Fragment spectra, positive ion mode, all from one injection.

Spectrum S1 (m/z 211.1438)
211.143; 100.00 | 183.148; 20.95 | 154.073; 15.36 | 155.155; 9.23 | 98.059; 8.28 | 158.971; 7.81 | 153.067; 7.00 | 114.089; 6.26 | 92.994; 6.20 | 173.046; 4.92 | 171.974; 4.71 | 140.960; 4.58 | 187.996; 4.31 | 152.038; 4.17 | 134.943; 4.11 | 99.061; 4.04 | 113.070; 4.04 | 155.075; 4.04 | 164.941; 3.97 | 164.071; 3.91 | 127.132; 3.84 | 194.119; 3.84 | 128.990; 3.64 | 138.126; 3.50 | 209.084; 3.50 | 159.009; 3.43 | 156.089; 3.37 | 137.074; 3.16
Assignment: [M+H]+ of C11H18N2O2; a weak lead is Cyclo(proline-leucine), CC(C)CC1NC(=O)C2CCCN2C1=O or something close to it. Retention 3.1 min.

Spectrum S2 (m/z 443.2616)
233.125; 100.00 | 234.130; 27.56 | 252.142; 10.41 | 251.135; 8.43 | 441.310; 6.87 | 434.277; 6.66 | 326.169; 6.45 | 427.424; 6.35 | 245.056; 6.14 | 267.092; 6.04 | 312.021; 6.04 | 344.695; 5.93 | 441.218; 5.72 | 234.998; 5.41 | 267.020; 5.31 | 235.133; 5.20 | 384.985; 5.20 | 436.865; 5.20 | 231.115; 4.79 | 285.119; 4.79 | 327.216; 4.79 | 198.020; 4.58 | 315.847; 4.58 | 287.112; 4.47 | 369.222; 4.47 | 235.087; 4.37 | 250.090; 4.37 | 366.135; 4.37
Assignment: Composition C22H36N4NaO4+; not identified further. A better scan would help confirm this. (p = 0.94). Retention 3.3 min.
Peak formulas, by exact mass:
- 369.222 C19H30N4NaO2+ (C3H6O2 lost)
- 326.169 C18H25NNaO3+
- 287.112 C12H16N4NaO3+
- 285.119 C14H18N2NaO3+
- 251.135 C11H20N2NaO3+
- 245.056 C10H10N2NaO4+
- 235.087 C15H11N2O+

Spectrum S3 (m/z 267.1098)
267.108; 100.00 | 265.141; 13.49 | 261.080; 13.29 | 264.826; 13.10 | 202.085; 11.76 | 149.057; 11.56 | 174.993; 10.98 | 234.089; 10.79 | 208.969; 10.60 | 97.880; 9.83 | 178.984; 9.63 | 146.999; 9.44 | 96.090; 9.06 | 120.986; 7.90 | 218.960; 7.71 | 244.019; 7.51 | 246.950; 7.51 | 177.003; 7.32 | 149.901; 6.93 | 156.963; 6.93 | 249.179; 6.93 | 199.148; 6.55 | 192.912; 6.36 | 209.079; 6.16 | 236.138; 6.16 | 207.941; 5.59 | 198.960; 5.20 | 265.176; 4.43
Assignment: Composition C14H16N2NaO2+; not identified further. This ion alone may not settle the call. Retention 3.6 min.

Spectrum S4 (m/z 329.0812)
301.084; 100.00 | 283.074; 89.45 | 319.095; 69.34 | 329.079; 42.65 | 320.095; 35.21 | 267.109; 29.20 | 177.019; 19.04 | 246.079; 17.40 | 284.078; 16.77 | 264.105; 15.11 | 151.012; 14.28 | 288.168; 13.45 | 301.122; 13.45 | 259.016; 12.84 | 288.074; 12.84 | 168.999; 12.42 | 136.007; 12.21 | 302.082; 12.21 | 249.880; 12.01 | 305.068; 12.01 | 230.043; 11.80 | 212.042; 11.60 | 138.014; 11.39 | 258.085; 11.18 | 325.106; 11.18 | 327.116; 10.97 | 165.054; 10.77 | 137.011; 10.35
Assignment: Losses from the precursor: CO to 301.084, CH2O2 to 283.074. Retention 3.8 min.

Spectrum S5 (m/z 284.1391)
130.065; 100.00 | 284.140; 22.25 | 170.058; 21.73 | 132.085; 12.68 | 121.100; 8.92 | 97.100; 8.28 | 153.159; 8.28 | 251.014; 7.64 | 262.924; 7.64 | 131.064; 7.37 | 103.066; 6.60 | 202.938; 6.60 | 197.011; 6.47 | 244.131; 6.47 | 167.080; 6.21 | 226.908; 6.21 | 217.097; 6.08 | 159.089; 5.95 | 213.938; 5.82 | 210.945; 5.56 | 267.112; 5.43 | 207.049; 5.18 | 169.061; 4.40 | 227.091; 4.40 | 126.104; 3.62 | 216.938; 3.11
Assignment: cyclo(L-Trp-L-Pro), O=C1NC(Cc2c[nH]c3ccccc23)C(=O)N2CCCC12 or a close isomer (C16H17N3O2, [M+H]+). Likely class: Carboxylic acids and derivatives. A better scan would help confirm this. (p = 0.91). Retention 4.0 min.
Ranked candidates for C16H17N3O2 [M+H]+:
- cyclo(L-Trp-L-Pro), O=C1NC(Cc2c[nH]c3ccccc23)C(=O)N2CCCC12: 0.91
- not listed: 0.09
Peak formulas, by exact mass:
- 284.140 C16H18N3O2+ (precursor)
- 267.112 C16H15N2O2+ (NH3 lost)
- 244.131 C15H18NO2+ (CN2 lost)
- 217.097 C12H13N2O2+ (C4H5N lost)
- 170.058 C11H8NO+
- 167.080 C8H11N2O2+
- 130.065 C9H8N+
- 121.100 C9H13+
- 97.100 C7H13+

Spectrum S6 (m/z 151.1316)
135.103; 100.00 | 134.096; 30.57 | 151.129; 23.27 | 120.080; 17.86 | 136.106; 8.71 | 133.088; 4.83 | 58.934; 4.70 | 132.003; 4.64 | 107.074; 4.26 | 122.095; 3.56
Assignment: Tentative composition C10H16N+. The selected precursor is its M+1 isotope peak. (p = 0.68). Retention 4.6 min.

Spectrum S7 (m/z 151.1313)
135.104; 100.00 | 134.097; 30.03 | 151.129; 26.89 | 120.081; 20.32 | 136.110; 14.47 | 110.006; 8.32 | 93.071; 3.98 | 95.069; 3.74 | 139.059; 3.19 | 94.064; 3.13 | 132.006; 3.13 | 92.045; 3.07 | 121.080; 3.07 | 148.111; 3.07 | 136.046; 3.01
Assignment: Tentative composition C10H16N+. The selected precursor is its M+1 isotope peak. (p = 0.84). Retention 5.2 min.

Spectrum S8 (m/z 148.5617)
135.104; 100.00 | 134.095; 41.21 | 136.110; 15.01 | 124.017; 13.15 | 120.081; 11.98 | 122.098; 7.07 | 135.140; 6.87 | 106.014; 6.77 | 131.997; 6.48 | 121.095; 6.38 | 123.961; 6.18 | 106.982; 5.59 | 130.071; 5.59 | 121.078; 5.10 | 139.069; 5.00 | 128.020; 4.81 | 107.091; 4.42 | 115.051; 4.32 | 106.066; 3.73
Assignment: No annotation. Retention 5.6 min.

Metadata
Source given for the study: mixed oral bacterial isolates
Acquired on: maXis
Material: biofilm extract
Title: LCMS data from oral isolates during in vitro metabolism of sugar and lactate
